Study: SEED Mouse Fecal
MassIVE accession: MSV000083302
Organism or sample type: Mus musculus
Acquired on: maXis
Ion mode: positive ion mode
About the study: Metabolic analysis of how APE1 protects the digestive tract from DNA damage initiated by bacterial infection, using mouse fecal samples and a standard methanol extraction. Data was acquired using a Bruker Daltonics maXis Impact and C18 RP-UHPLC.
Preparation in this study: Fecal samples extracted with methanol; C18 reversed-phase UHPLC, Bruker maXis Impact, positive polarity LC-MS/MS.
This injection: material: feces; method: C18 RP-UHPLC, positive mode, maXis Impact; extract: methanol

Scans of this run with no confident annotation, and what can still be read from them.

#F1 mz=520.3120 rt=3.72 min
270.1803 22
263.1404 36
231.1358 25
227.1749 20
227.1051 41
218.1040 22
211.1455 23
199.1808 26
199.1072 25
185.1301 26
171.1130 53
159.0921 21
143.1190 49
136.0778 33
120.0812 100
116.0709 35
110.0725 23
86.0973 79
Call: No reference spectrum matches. No formula scored well. By mass alone: 159.0921 C10H11N2+, 143.1190 C7H15N2O+, 120.0812 C8H10N+, 116.0709 C5H10NO2+, 86.0973 C5H12N+. Possible markers: 159.0921 (tryptophan immonium), 120.0812 (phenylalanine immonium), 86.0973 (leucine or isoleucine immonium).

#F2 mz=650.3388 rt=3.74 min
535.2779 13 C26H39N4O8+
388.2095 30 C17H30N3O7+
370.2001 9
363.2093 9 C23H27N2O2+
361.2155 9
360.2132 46 C16H30N3O6+
342.2021 18 C16H28N3O5+
274.1391 17 C11H20N3O5+
263.1407 29 C14H19N2O3+
250.1294 25
248.1343 13
247.1298 100 C10H19N2O5+
229.1203 13
213.1596 15 C11H21N2O2+
120.0811 21 C8H10N+
116.0714 16 C5H10NO2+
100.0754 13 C5H10NO+
86.0965 9 C5H12N+
Call: C31H48N5O10+; most likely C31H47N5O10 as [M+H]+. No structure assigned. Class: Carboxylic acids and derivatives.

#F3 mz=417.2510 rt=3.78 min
318.1802 9
302.1613 6
301.1555 42 C17H21N2O3+
286.1542 5
259.1635 6
258.1605 25 C15H20N3O+
213.1396 12 C14H17N2+
187.0869 22 C11H11N2O+
170.0603 11 C11H8NO+
160.0951 11
159.0923 100 C10H11N2+
144.0816 15 C10H10N+
132.0812 22 C9H10N+
130.0656 13 C9H8N+
128.0891 5
127.0870 56 C6H11N2O+
99.0925 6 C5H11N2+
86.0980 8
Call: C22H33N4O4+; most likely C22H32N4O4 as [M+H]+. No structure assigned. Class: Polypeptides.
Candidates for C22H32N4O4 [M+H]+, with the chance of each: CC(C)CC(NC(=O)C(Cc1c[nH]c2ccccc12)NC(=O)C(N)C(C)C)C(=O)O 8%; CCC(C)C(NC(=O)C(Cc1c[nH]c2ccccc12)NC(=O)C(N)C(C)C)C(=O)O 5%; none of these 87%

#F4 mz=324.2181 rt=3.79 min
193.1214 12
175.1122 28 C12H15O+
157.1020 9 C12H13+
151.1113 20 C10H15O+
151.0753 20 C9H11O2+
149.0962 28 C10H13O+
147.1171 48 C11H15+
134.1042 13
133.1015 100 C10H13+
132.1029 22 C6H14NO2+
131.0859 41 C10H11+
129.0704 13 C10H9+
119.0864 21 C9H11+
107.0852 9 C8H11+
107.0493 10 C7H7O+
105.0698 55 C8H9+
91.0550 22 C7H7+
86.0967 26 C5H12N+
Call: [M+H]+ of C18H29NO4; a weak lead is JA-L-Ile, CCC=CCC1C(=O)CCC1CC(=O)NC(C(=O)O)C(C)CC or something close to it.
Candidates for C18H29NO4 [M+H]+, with the chance of each: JA-L-Ile, CCC=CCC1C(=O)CCC1CC(=O)NC(C(=O)O)C(C)CC 52%; CCC=CCC1C(=O)CCC1CC(=O)NC(CC(C)C)C(=O)O 18%; none of these 30%

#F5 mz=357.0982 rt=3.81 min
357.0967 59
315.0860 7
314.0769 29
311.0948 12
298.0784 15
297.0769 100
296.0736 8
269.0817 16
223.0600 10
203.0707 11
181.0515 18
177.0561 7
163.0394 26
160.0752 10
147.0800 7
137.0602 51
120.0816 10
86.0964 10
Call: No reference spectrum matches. No formula scored well. Neutral losses: C2H4O2 to 297.0769. By mass alone: 120.0816 C8H10N+, 86.0964 C5H12N+.

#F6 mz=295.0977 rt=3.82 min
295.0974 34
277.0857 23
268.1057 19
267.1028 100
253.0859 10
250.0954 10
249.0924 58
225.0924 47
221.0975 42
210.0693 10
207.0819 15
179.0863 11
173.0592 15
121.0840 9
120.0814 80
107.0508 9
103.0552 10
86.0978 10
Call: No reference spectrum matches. No formula scored well. Neutral losses: CO to 267.1028, CH2O2 to 249.0924, C2H2O3 to 221.0975. By mass alone: 120.0814 C8H10N+, 103.0552 C8H7+. Possible markers: 120.0814 (phenylalanine immonium).

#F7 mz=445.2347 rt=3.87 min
445.2366 6 C24H33N2O6+ (precursor)
268.1741 11
267.1710 61 C14H23N2O3+
251.1478 17
250.1445 100 C14H20NO3+
179.0710 17 C10H11O3+
138.0637 6
137.0602 66 C8H9O2+
72.0812 6 C4H10N+
Call: [M+H]+ of C24H32N2O6; best candidate, uncertain: JBIR-94, COc1cc(CCC(=O)NCCCCNC(=O)CCc2ccc(O)c(OC)c2)ccc1O. Class: Phenols.
Candidates for C24H32N2O6 [M+H]+, with the chance of each: JBIR-94, COc1cc(CCC(=O)NCCCCNC(=O)CCc2ccc(O)c(OC)c2)ccc1O 69%; none of these 31%

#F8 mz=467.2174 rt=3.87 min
467.2157 100 C24H32N2NaO6+ (precursor)
453.1936 1
452.1928 3 C23H29N2NaO6+•
451.1908 1
408.1039 1
406.1264 1
378.0983 1
302.1250 1
258.1116 1 C13H17NNaO3+
244.0974 1 C14H14NO3+
215.1413 1 C13H20NaO+
180.1014 1
167.0708 1 C9H11O3+
166.0861 1 C9H12NO2+
156.0776 11
120.0805 3 C8H10N+
110.0715 9
86.0974 2 C5H12N+
Call: [M+Na]+ of C24H32N2O6; best candidate, uncertain: JBIR-94, COc1cc(CCC(=O)NCCCCNC(=O)CCc2ccc(O)c(OC)c2)ccc1O. Class: Phenols. Another ion of the same compound would help confirm this.

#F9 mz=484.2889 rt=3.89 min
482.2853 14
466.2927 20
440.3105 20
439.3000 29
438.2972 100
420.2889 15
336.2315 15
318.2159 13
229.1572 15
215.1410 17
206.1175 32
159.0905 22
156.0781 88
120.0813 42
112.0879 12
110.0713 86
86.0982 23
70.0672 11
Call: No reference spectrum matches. No formula scored well. By mass alone: 120.0813 C8H10N+, 110.0713 C5H8N3+. Possible markers: 120.0813 (phenylalanine immonium), 110.0713 (histidine immonium).

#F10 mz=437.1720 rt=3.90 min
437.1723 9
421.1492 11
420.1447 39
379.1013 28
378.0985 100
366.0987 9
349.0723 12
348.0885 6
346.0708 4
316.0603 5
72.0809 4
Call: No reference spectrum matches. Ranked ion formulas (unconfirmed): C24H25N2O6+ (69% of fragment height). Under C24H25N2O6+: fragments: 420.1447 C24H22NO6+, 378.0985 C21H16NO6+, 366.0987 C20H16NO6+, 349.0723 C20H13O6+, 348.0885 C20H14NO5+, 72.0809 C4H10N+. Neutral losses: NH3 to 420.1447, C3H9N to 378.0985.

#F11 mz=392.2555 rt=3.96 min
344.1115 9
309.1539 6
271.1678 5
245.1868 8 C12H25N2O3+
233.1650 34 C14H21N2O+
201.0901 5
157.1021 4 C12H13+
147.1187 4
147.0458 4
137.0594 4 C8H9O2+
132.1034 4
121.0839 9
120.0812 100 C8H10N+
116.0693 4
107.0863 5 C8H11+
86.0972 25 C5H12N+
Call: [M+H]+ of C21H33N3O4; a weak lead is Phe-Ile-Leu, CCC(C)C(NC(=O)C(N)Cc1ccccc1)C(=O)NC(CC(C)C)C(=O)O or something close to it. Class: Polypeptides.

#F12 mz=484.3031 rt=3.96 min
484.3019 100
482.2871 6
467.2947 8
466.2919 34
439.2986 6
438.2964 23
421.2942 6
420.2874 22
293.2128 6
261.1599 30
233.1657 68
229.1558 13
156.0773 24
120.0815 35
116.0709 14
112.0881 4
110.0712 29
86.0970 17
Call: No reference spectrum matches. Ranked ion formulas (unconfirmed): C24H42N3O7+ (86% of fragment height). Top candidate: [M+H]+ of C24H41N3O7. Under C24H42N3O7+: peaks explained: 466.2919 C24H40N3O6+, 438.2964 C23H40N3O5+, 420.2874 C23H38N3O4+, 293.2128 C18H29O3+, 261.1599 C15H21N2O2+, 233.1657 C14H21N2O+, 229.1558 C11H21N2O3+, 156.0773 C6H10N3O2+, 120.0815 C8H10N+, 116.0709 C5H10NO2+, 112.0881 C5H10N3+, 110.0712 C5H8N3+, 86.0970 C5H12N+. Neutral losses: H2O to 466.2919, CH2O2 to 438.2964, CH2O2 + H2O to 420.2874.

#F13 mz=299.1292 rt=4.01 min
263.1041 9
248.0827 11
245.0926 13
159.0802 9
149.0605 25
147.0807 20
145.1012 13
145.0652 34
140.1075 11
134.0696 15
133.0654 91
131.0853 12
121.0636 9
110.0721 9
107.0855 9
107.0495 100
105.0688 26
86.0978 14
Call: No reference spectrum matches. No formula scored well. By mass alone: 145.1012 C11H13+, 140.1075 C8H14NO+, 131.0853 C10H11+, 107.0855 C8H11+, 107.0495 C7H7O+.

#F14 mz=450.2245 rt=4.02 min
263.1404 9 C14H19N2O3+
258.1615 7 C15H20N3O+
241.1349 8 C15H17N2O+
229.1563 8 C11H21N2O3+
187.0862 6 C11H11N2O+
180.0991 6 C5H14N3O4+
177.0554 8 C10H9O3+
175.1179 5
171.1149 5
170.0617 8
160.0982 8 C7H14NO3+
159.0917 15 C10H11N2+
143.1178 5 C7H15N2O+
121.0851 9
120.0812 100 C8H10N+
116.0711 30 C5H10NO2+
86.0967 14 C5H12N+
70.0649 5 C4H8N+
Call: C22H32N3O7+; most likely C22H31N3O7 as [M+H]+. No structure assigned. This scan alone may not settle the call.

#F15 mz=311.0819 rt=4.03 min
311.0817 15 C12H15N4O4S+ (precursor)
245.1038 11 C12H13N4O2+ (loss of H2O2S)
230.0802 4
218.0238 8 C6H8N3O4S+ (loss of C6H7N)
173.0591 10
157.0796 7
156.0772 100 C6H10N3O2+
156.0119 36 C6H6NO2S+
155.0690 8
154.0617 13 C6H8N3O2+
141.0537 4
108.0450 41 C6H6NO+
92.0500 21 C6H6N+
Call: Likely Sulfadimethoxine, COc1cc(NS(=O)(=O)c2ccc(N)cc2)nc(OC)n1 (C12H14N4O4S, [M+H]+). Class: Benzene and substituted derivatives.
Candidates for C12H14N4O4S [M+H]+, with the chance of each: Sulfadimethoxine, COc1cc(NS(=O)(=O)c2ccc(N)cc2)nc(OC)n1 79%; sulphamoprine, COc1cc(OC)nc(NS(=O)(=O)c2ccc(N)cc2)n1 9%; Sulfadoxine, COc1ncnc(NS(=O)(=O)c2ccc(N)cc2)c1OC 5%; none of these 7%

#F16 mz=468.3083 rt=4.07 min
468.3073 44 C24H42N3O6+ (precursor)
466.2934 8
466.2042 21
465.2010 36
422.2999 7
345.1809 13
344.1753 7
241.1556 10 C12H21N2O3+
213.1606 22 C11H21N2O2+
169.1329 6
166.0859 5 C9H12NO2+
157.0798 9
156.0775 100 C6H10N3O2+
110.0718 61 C5H8N3+
Call: Best ion formula, uncertain: C24H42N3O6+. Class: Carboxylic acids and derivatives.

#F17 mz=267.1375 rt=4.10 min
195.0685 9
173.0990 10
159.0807 16 C11H11O+
153.0543 10
147.0826 20
144.0545 7
134.0689 10
133.0665 34
121.1030 6
121.0655 10 C8H9O+
120.0810 8
119.0840 8
110.0720 8
107.0890 7
107.0502 100 C7H7O+
105.0702 14 C8H9+
91.0558 8
77.0406 7
Call: Best ion formula, uncertain: C18H19O2+. This scan alone may not settle the call.

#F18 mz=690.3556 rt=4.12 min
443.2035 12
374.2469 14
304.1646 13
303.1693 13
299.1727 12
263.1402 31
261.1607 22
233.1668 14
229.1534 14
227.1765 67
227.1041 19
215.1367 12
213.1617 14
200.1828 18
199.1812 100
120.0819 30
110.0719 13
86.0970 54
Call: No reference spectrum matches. No formula scored well. By mass alone: 120.0819 C8H10N+, 86.0970 C5H12N+. Possible markers: 120.0819 (phenylalanine immonium), 86.0970 (leucine or isoleucine immonium).

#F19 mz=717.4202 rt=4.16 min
715.4108 7
490.2726 12 C31H38O5+•
489.2720 22 C25H37N4O6+
385.1440 8
367.2152 9
360.2288 16 C20H30N3O3+
358.1652 11 C20H24NO5+
277.1175 24
263.1424 15 C17H17N3+•
230.1585 17
229.1561 100 C11H21N2O3+
213.1597 45 C11H21N2O2+
185.1659 26 C10H21N2O+
167.0738 8
159.0948 12
120.0817 31 C8H10N+
116.0697 11
86.0971 14 C5H12N+
Call: C36H57N6O9+; most likely C36H56N6O9 as [M+H]+. No structure assigned. This scan alone may not settle the call.

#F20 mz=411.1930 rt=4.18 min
265.1550 7 C14H21N2O3+
235.1452 10 C13H19N2O2+
218.1180 4 C13H16NO2+
178.0581 10
177.0553 100 C10H9O3+ feruloyl acylium
149.0599 4 C9H9O2+
148.0489 4
147.0444 43 C9H7O2+ coumaroyl acylium
145.0292 40 C9H5O2+
117.0343 5 C8H5O+
Call: Likely COc1cc(C=CC(=O)NCCCCNC(=O)C=Cc2ccc(O)cc2)ccc1O (C23H26N2O5, [M+H]+). Class: Cinnamic acids and derivatives.
Candidates for C23H26N2O5 [M+H]+, with the chance of each: COc1cc(C=CC(=O)NCCCCNC(=O)C=Cc2ccc(O)cc2)ccc1O 73%; Coumaroyl feruloylputrescine, COc1cc(C=CC(=O)N(CCCCN)C(=O)C=Cc2ccc(O)cc2)ccc1O 4%; none of these 23%

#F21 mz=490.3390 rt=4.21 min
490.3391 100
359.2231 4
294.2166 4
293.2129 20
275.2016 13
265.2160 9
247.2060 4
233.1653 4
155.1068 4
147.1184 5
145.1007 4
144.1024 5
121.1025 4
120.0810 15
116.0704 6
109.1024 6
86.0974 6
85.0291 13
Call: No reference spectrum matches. No formula scored well. By mass alone: 144.1024 C7H14NO2+, 120.0810 C8H10N+, 116.0704 C5H10NO2+, 86.0974 C5H12N+, 85.0291 C4H5O2+. Possible markers: 120.0810 (phenylalanine immonium), 86.0974 (leucine or isoleucine immonium).

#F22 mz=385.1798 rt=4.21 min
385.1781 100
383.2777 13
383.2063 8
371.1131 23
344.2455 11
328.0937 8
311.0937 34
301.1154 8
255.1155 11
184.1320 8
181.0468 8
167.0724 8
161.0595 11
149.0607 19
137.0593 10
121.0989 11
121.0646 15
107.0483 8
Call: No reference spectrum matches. No formula scored well.

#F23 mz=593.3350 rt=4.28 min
593.3339 29 C33H45N4O6+ (precursor)
591.3186 12
470.2612 4
469.2570 15 C26H35N3O5+•
468.2505 19 C26H34N3O5+
467.2413 4
466.2352 4 C26H32N3O5+
345.1772 21
344.1736 100 C19H24N2O4+•
343.1668 97 C19H23N2O4+
Call: C33H45N4O6+; most likely C33H44N4O6 as [M+H]+. No structure assigned. Class: Tetrapyrroles and derivatives.
Candidates for C33H44N4O6 [M+H]+, with the chance of each: CCC1=C(C)C(=O)NC1CC1=NC(=Cc2[nH]c(CC3NC(=O)C(CC)C3C)c(C)c2CCC(=O)O)C(CCC(=O)O)=C1C (in silico) 12%; CCC=C(C)C(Cc1[nH]c(C=C2N=C(CC3NC(=O)C(C)=C3CC)C(C)=C2CCC(=O)O)c(CCC(=O)O)c1C)NC=O 4%; none of these 84%

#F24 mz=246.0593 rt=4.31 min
246.0621 13
231.0331 9
229.0533 17
228.0492 100 C13H10NOS+ (loss of H2O)
213.0769 19
212.0716 61 C13H10NO2+ (loss of H2S)
204.0470 28
201.0342 14
185.0839 9
184.0761 12 C12H10NO+ (loss of CH2OS)
182.0619 24
176.0534 21 C10H10NS+ (loss of C3H2O2)
173.0838 24 C11H11NO+•
172.0738 10
160.0764 17 C10H10NO+ (loss of C3H2OS)
156.0814 9 C11H10N+ (loss of C2H2O2S)
145.0665 12
119.0852 8
Call: Best ion formula, uncertain: C13H12NO2S+. This scan alone may not settle the call.
Candidates for C13H11NO2S [M+H]+, with the chance of each: 2-(2-aminophenyl)sulfanylbenzoic acid, Nc1ccccc1Sc1ccccc1C(=O)O 10%; 2-methyl-10H-phenothiazine 5,5-dioxide, Cc1ccc2c(c1)Nc1ccccc1S2(=O)=O 3%; O=C(O)c1cc2n(c1-c1ccccc1)CSC2 3%; none of these 84%

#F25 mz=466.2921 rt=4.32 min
466.2940 100 C24H40N3O6+ (precursor)
464.3012 7
449.2461 6
422.3025 12 C23H40N3O4+ (loss of CO2)
421.2944 10 C23H39N3O4+•
420.2860 38 C23H38N3O4+ (loss of CH2O2)
339.1338 12
199.1471 8
159.1165 7 C12H15+
156.0776 21 C6H10N3O2+
147.1182 6 C11H15+
133.0999 6
120.0828 9
116.0707 9 C5H10NO2+
110.0718 22 C5H8N3+
109.1019 6 C8H13+
107.0873 11
86.0967 7 C5H12N+
Call: Best ion formula, uncertain: C24H40N3O6+.
